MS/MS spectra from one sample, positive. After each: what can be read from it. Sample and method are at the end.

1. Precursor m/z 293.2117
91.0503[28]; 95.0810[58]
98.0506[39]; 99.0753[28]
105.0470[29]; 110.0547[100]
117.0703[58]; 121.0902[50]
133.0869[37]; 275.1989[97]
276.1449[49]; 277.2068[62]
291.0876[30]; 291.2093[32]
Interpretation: Ion formula probably C18H29O3+. Some main peaks are unassigned, so the spectrum may be mixed. Retention 1120 s.

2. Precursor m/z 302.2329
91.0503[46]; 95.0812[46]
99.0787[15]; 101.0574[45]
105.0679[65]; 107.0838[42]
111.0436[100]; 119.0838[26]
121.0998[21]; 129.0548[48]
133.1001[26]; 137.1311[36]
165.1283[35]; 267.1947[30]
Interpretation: Neutral losses: H2O + NH3 to 267.1947. By mass alone: 137.1311 C10H17+, 129.0548 C6H9O3+. No confident formula. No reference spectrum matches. Retention 1076 s.

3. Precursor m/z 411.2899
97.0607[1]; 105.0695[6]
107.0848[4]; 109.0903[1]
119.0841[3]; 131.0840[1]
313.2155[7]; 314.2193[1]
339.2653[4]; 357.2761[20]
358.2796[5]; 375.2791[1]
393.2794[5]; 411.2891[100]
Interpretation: By mass alone: 107.0848 C8H11+, 105.0695 C8H9+. No confident formula. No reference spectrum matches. Retention 1097 s.

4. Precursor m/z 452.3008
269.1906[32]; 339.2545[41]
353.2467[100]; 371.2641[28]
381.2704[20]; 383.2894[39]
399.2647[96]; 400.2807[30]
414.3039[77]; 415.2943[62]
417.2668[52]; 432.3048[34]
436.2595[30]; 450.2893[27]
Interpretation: Ion formula probably C25H42NO6+. Retention 1057 s.

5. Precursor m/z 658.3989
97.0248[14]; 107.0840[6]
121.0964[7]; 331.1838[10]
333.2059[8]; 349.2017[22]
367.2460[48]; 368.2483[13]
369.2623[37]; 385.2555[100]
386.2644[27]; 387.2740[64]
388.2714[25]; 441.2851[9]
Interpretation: Ion formula probably C30H60NO14+. This scan alone may not settle the call. Retention 1138 s.

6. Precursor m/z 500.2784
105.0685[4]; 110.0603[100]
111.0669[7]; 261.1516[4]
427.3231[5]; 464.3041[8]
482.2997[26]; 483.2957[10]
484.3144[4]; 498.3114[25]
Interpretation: Ion formula probably C28H34N7O2+. Retention 1114 s.
Assigned peaks: m/z 111.0669 C4H7N4+ | m/z 110.0603 C6H8NO+

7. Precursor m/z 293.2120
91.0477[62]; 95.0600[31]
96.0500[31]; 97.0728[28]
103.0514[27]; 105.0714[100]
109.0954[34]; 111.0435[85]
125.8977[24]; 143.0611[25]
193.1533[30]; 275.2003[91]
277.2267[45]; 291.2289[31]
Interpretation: Neutral losses: H2O to 275.2003. By mass alone: 111.0435 C6H7O2+. No confident formula. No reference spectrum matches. Retention 1068 s.

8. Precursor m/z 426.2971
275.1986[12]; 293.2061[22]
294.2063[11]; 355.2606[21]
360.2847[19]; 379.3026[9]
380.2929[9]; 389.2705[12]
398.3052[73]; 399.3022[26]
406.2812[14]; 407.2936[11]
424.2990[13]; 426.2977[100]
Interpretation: No confident formula. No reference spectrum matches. Retention 1130 s.

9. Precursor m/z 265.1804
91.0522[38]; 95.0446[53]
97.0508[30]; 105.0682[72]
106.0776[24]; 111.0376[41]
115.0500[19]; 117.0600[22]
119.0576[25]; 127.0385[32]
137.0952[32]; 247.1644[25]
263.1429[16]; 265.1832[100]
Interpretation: By mass alone: 127.0385 C6H7O3+. No confident formula. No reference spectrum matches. Retention 1107 s.

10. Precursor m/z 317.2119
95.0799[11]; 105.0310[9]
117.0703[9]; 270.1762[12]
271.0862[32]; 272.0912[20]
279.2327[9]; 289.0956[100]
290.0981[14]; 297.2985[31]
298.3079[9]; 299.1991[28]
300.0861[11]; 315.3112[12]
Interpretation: Ion formula probably C20H29O3+. Some main peaks are unassigned, so the spectrum may be mixed. Retention 1116 s.

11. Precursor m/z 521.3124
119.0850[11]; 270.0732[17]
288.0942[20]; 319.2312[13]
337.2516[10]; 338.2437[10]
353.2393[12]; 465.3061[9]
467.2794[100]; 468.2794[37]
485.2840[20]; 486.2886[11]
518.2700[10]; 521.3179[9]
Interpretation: Ion formula probably C29H45O8+. Retention 1084 s.

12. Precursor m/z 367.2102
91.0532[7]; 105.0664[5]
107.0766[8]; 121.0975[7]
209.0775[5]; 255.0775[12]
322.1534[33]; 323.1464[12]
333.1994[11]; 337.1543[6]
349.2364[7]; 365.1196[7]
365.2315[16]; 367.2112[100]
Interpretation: By mass alone: 91.0532 C7H7+. Possible markers: 91.0532 (benzyl or tropylium). No confident formula. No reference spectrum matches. Retention 1127 s.

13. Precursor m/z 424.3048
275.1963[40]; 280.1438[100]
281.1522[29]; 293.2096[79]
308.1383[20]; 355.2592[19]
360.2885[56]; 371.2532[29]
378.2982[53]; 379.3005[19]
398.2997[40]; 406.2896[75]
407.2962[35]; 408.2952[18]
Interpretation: Neutral losses: CH2O2 to 378.2982. No confident formula. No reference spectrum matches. Retention 1133 s.

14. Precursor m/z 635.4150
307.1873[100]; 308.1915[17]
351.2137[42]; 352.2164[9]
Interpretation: Ion formula probably C36H59O9+. Retention 1080 s.
Assigned peaks: m/z 351.2137 C20H31O5+ | m/z 307.1873 C18H27O4+

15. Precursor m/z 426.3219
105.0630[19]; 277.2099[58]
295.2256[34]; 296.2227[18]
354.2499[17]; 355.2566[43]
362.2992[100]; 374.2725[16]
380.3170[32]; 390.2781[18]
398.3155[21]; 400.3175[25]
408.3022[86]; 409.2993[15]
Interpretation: Ion formula probably C24H44NO5+. Some main peaks are unassigned, so the spectrum may be mixed. Retention 1108 s.

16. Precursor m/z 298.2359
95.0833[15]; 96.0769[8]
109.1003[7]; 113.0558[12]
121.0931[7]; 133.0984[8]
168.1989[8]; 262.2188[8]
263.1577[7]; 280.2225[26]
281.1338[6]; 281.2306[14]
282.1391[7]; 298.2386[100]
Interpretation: Neutral losses: H2O to 280.2225. By mass alone: 109.1003 C8H13+. No confident formula. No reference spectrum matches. Retention 1132 s.

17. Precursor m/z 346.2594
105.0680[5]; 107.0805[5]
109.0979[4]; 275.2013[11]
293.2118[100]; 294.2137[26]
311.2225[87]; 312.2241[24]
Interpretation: Ion formula probably C18H36NO5+. The call may need more than this one scan. Retention 1068 s.

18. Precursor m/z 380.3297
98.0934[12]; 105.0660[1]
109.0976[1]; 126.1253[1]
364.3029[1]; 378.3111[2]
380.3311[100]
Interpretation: Ion formula probably C27H42N+. This scan alone may not settle the call. Retention 1100 s.

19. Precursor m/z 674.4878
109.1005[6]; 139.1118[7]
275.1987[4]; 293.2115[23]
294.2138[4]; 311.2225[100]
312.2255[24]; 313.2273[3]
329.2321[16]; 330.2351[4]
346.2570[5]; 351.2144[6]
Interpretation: By mass alone: 139.1118 C9H15O+, 109.1005 C8H13+. No confident formula. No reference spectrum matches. Retention 1087 s.

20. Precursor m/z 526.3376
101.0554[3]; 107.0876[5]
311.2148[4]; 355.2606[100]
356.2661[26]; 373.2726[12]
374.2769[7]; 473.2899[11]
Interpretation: Composition C28H48NO8+; not identified further. Some main peaks are unassigned, so the spectrum may be mixed. Retention 1085 s.

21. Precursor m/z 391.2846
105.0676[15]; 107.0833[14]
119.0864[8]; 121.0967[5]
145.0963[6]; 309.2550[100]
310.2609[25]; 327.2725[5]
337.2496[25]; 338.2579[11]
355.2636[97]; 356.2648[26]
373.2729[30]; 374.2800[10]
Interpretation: Neutral losses: H2O to 373.2729, 3 H2O to 337.2496. By mass alone: 145.0963 C6H13N2O2+, 121.0967 C4H13N2O2+. No confident formula. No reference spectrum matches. Retention 1121 s.

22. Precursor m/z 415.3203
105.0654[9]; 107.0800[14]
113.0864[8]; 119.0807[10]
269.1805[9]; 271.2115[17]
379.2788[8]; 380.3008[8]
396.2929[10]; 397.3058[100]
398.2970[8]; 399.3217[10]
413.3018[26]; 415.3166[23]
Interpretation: Ion formula probably C27H43O3+. Retention 1131 s.

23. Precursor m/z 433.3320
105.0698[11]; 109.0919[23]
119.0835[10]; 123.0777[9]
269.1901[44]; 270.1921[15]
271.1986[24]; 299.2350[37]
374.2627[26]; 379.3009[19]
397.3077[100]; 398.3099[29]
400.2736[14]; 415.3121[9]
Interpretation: Composition C27H45O4+; not identified further. Some main peaks are unassigned, so the spectrum may be mixed. Retention 1089 s.

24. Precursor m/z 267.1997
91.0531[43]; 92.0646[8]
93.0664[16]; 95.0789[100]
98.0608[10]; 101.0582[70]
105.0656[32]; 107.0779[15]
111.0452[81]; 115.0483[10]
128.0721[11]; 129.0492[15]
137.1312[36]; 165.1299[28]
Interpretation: No confident formula. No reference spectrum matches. Retention 1076 s.

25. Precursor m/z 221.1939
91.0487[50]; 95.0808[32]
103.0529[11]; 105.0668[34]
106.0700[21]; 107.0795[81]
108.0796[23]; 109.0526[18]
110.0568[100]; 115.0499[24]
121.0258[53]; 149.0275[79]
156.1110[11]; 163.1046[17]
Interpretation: No confident formula. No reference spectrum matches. Retention 1080 s.

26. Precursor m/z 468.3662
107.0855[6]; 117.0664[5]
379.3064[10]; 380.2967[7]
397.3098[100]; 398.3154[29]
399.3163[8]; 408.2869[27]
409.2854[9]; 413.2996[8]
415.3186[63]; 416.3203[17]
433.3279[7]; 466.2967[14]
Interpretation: Ion formula probably C27H50NO5+. This scan alone may not settle the call. Retention 1128 s.
Assigned peaks: m/z 433.3279 C27H45O4+ loss of H2O + NH3 | m/z 415.3186 C27H43O3+ loss of 2 H2O + NH3 | m/z 408.2869 C24H40O5+• | m/z 397.3098 C27H41O2+ loss of H9NO3 | m/z 107.0855 C8H11+

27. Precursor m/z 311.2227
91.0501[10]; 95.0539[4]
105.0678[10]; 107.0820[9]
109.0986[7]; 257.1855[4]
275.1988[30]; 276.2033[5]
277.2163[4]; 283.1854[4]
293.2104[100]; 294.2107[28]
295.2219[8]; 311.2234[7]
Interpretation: Ion C18H31O4+, likely [M+H]+ of C18H30O4; structure open. Retention 1064 s.
Assigned peaks: m/z 311.2234 C18H31O4+ (precursor) | m/z 293.2104 C18H29O3+ loss of H2O | m/z 275.1988 C18H27O2+ loss of 2 H2O

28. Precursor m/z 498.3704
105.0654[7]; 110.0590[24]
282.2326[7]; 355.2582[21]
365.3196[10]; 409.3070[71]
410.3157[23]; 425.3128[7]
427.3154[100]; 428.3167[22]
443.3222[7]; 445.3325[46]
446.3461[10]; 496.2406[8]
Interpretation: By mass alone: 105.0654 C3H9N2O2+. No confident formula. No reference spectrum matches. Retention 1091 s.

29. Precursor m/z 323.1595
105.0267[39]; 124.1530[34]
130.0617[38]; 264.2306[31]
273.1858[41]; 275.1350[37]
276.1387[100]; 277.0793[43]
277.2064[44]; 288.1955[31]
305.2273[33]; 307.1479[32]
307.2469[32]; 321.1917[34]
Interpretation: No confident formula. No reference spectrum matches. Retention 1081 s.

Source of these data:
Organism or sample type: Microbacteriaceae
MS platform: micrOTOF-Q II
Preparation in this study: Cultures in A1 liquid medium extracted with ethyl acetate; reverse phase C18 LC-MS on micrOTOF-Q II, electrospray positive mode.
Setting: marine, Antarctica
Medium: A1 liquid medium
Material: bacterial culture extract
Method: C18 reverse phase, ESI positive, micrOTOF-Q II
Extract: ethyl acetate
Insecticidal activity class: C
Title: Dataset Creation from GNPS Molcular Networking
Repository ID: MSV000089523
